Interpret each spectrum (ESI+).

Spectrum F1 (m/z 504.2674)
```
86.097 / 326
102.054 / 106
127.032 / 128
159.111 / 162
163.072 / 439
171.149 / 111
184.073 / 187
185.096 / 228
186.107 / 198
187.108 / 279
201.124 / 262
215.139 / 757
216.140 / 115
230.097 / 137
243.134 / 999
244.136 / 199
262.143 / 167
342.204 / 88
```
Best ion formula, uncertain: C21H38N5O9+. tR 3.3 min.
Peaks: 243.134 = C11H19N2O4+; 215.139 = C10H19N2O3+; 201.124 = C9H17N2O3+; 187.108 = C8H15N2O3+; 185.096 = C13H13O+; 184.073 = C7H10N3O3+; 171.149 = C9H19N2O+; 163.072 = C5H11N2O4+; 102.054 = C4H8NO2+; 86.097 = C5H12N+

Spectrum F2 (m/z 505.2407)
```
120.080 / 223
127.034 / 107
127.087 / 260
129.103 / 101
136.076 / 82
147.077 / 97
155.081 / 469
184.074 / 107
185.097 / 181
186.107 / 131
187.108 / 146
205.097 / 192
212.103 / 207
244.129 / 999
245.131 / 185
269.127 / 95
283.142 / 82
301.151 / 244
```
Best ion formula, uncertain: C23H33N6O7+. tR 3.4 min.
Peaks: 301.151 = C12H21N4O5+; 244.129 = C10H18N3O4+; 212.103 = C9H14N3O3+; 205.097 = C11H13N2O2+; 187.108 = C8H15N2O3+; 155.081 = C7H11N2O2+; 147.077 = C5H11N2O3+; 136.076 = C8H10NO+; 129.103 = C6H13N2O+; 127.087 = C6H11N2O+; 120.080 = C8H10N+

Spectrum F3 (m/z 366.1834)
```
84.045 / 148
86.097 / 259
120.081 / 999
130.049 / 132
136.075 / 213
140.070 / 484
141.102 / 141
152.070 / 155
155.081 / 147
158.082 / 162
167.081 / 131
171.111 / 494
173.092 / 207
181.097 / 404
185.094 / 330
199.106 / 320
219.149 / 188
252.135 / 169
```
Fragments with one fitting formula: 173.092 C7H13N2O3+, 141.102 C7H13N2O+, 130.049 C5H8NO3+, 120.081 C8H10N+, 84.045 C4H6NO+. Often a marker: 120.081 (phenylalanine immonium); isomers are possible. No confident formula. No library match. tR 3.4 min.

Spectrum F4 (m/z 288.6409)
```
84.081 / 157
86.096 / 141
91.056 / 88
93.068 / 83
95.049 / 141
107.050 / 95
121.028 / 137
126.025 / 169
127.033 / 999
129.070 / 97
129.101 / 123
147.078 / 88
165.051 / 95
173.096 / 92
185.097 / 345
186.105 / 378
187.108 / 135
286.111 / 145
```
Fragments with one fitting formula: 86.096 C5H12N+, 84.081 C5H10N+. Often a marker: 84.081 (lysine or pipecolate immonium); isomers are possible. No confident formula. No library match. tR 3.5 min.

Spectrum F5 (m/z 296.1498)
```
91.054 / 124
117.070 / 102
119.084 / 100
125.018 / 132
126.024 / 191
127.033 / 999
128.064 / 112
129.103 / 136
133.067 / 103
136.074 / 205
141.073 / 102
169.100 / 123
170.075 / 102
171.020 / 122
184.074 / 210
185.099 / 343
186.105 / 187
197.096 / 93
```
Best ion formula, uncertain: C15H22NO5+. Some main peaks are unassigned, so the spectrum may be mixed. tR 3.5 min.

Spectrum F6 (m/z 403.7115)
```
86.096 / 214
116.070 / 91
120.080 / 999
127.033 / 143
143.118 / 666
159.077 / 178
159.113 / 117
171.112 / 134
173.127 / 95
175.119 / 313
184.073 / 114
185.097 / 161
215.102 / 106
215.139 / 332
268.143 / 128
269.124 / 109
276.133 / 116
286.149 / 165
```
Fragments with one fitting formula: 159.113 C7H15N2O2+, 159.077 C6H11N2O3+, 143.118 C7H15N2O+, 120.080 C8H10N+, 116.070 C5H10NO2+, 86.096 C5H12N+. Often a marker: 120.080 (phenylalanine immonium); isomers are possible. No confident formula. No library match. tR 3.5 min.

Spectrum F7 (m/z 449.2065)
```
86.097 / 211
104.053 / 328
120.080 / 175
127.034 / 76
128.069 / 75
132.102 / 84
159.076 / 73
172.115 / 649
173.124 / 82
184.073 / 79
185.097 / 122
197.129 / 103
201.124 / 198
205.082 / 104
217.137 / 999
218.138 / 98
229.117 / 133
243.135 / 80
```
Best ion formula, uncertain: C18H33N4O7S+. tR 3.6 min.
Peaks: 243.135 = C11H19N2O4+; 217.137 = C10H21N2OS+; 205.082 = C7H13N2O5+; 201.124 = C9H17N2O3+; 197.129 = C10H17N2O2+; 172.115 = C9H18NS+; 159.076 = C6H11N2O3+; 132.102 = C6H14NO2+; 120.080 = C8H10N+; 104.053 = C4H10NS+; 86.097 = C5H12N+

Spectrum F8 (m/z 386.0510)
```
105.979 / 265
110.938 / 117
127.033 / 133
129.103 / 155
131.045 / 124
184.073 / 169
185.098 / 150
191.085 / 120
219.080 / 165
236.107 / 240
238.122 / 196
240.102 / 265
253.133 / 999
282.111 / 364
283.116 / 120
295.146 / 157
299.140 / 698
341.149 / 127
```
Fragments with one fitting formula: 129.103 C6H13N2O+. No confident formula. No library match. tR 3.6 min.

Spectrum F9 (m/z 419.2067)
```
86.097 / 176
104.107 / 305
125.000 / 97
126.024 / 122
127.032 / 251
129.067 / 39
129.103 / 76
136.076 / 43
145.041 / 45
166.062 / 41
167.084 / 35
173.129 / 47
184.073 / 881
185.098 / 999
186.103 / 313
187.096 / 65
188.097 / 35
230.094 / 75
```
Fragments with one fitting formula: 129.103 C6H13N2O+, 104.107 C5H14NO+. Often a marker: 104.107 (choline); isomers are possible. No confident formula. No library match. tR 3.6 min.

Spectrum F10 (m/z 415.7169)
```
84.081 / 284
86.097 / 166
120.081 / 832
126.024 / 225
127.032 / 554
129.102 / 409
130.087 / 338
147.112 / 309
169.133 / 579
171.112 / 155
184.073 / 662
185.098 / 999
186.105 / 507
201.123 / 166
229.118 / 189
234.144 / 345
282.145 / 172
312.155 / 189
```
Fragments with one fitting formula: 147.112 C6H15N2O2+, 130.087 C6H12NO2+, 120.081 C8H10N+, 86.097 C5H12N+, 84.081 C5H10N+. Often a marker: 120.081 (phenylalanine immonium), 84.081 (lysine or pipecolate immonium); isomers are possible. No confident formula. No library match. tR 3.6 min.

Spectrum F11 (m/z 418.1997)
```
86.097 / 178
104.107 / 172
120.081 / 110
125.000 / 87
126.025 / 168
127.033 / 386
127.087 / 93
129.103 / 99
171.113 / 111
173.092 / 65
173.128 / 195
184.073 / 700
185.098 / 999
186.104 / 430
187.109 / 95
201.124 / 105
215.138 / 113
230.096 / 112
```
Fragments with one fitting formula: 173.092 C7H13N2O3+, 129.103 C6H13N2O+, 127.087 C6H11N2O+, 120.081 C8H10N+, 104.107 C5H14NO+. Often a marker: 104.107 (choline); isomers are possible. No confident formula. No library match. tR 3.7 min.

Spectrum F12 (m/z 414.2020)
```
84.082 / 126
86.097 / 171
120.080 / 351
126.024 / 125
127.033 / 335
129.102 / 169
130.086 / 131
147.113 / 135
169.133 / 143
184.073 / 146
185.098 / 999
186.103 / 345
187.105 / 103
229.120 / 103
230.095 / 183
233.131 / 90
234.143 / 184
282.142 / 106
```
Fragments with one fitting formula: 147.113 C6H15N2O2+, 130.086 C6H12NO2+, 129.102 C6H13N2O+, 86.097 C5H12N+. No confident formula. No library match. tR 3.7 min.

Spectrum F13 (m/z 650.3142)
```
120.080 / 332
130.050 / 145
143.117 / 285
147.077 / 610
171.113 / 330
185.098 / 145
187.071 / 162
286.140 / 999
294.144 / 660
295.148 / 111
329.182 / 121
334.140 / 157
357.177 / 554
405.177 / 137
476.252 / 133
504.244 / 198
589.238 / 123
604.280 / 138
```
Fragments with one fitting formula: 171.113 C8H15N2O2+, 147.077 C5H11N2O3+, 130.050 C5H8NO3+, 120.080 C8H10N+. Often a marker: 120.080 (phenylalanine immonium); isomers are possible. Ranked ion formulas (unconfirmed): C28H48N3O14+ (92% of fragment height). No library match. tR 3.7 min.

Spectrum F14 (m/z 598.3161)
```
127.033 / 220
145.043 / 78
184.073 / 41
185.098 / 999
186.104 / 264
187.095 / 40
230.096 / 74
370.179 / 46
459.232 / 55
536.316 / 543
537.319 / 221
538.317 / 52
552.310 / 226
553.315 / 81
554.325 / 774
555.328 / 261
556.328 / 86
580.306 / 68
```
Mass differences fit CO2 to 554.325, CH2O2 to 552.310. No confident formula. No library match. tR 3.7 min.

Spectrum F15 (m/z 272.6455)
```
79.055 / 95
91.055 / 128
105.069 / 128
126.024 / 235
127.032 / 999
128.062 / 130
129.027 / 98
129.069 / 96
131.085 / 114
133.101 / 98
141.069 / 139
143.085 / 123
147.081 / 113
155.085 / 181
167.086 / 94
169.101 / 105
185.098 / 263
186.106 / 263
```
No confident formula. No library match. tR 3.8 min.

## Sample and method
Source: Halymenia
Instrument: maXis
Preparation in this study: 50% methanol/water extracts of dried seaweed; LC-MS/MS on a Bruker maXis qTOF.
Extract: 50% methanol/water
Material: seaweed thallus
Title: Macroalgae samples from Kona, HI
Repository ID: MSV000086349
